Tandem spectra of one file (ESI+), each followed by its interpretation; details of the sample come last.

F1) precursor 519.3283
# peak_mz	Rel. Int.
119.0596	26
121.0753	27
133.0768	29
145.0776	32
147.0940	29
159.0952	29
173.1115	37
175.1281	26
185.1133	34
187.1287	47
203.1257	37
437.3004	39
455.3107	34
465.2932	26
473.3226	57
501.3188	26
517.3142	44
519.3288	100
Losses from the precursor: CH2O2 to 473.3226, CH2O2 + H2O to 455.3107. Eluted at 3.9 min.

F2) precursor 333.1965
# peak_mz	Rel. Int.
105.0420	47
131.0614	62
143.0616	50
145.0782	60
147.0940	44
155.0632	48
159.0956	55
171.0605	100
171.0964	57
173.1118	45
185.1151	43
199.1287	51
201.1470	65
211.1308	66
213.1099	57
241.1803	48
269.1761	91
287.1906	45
Tentative composition C22H25N2O+. Another ion of the same compound would help confirm this. Much of the strong signal is not assigned to this ion. Eluted at 3.9 min.

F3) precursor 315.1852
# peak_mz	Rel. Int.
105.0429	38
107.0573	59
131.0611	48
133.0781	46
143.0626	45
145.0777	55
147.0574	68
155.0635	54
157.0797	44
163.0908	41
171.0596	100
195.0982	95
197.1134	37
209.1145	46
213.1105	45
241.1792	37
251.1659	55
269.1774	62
Unknown. Eluted at 3.9 min.

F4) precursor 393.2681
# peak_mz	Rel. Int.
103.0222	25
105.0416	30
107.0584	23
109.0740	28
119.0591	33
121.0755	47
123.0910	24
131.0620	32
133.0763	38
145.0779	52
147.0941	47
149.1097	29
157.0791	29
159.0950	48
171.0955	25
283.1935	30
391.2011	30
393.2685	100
Fragments with one fitting formula: 121.0755 C7H9N2+. Eluted at 3.9 min.

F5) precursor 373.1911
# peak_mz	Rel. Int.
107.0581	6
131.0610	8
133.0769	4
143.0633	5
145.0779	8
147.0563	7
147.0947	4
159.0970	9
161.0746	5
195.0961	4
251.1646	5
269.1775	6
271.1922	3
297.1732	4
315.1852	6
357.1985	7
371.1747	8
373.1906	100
No confident match or formula. Eluted at 3.9 min.

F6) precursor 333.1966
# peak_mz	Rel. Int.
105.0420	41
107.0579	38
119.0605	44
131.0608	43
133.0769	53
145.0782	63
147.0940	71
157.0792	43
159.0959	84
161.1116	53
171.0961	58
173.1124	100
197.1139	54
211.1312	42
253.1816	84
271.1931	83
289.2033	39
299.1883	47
Tentative composition C22H25N2O+. Another ion of the same compound would help confirm this. Much of the strong signal is not assigned to this ion. Eluted at 3.9 min.

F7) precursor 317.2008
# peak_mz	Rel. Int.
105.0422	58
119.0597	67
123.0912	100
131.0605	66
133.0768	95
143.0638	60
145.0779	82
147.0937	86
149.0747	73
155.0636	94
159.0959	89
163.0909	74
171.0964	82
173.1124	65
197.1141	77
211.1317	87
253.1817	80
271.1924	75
Fragments with one fitting formula: 131.0605 C8H7N2+, 123.0912 C7H11N2+. Eluted at 3.9 min.

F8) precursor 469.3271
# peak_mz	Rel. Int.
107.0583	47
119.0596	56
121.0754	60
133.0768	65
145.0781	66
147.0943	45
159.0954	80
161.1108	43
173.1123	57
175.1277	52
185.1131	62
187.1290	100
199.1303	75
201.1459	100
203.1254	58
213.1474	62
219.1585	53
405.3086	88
Not annotated. Eluted at 4.0 min.

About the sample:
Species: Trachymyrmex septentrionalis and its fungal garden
Acquired on: impact HD
Material: fungus garden
Extract: dichloromethane:methanol 2:1
Latitude and longitude as deposited: 39.92 N, 74.52 W
Study: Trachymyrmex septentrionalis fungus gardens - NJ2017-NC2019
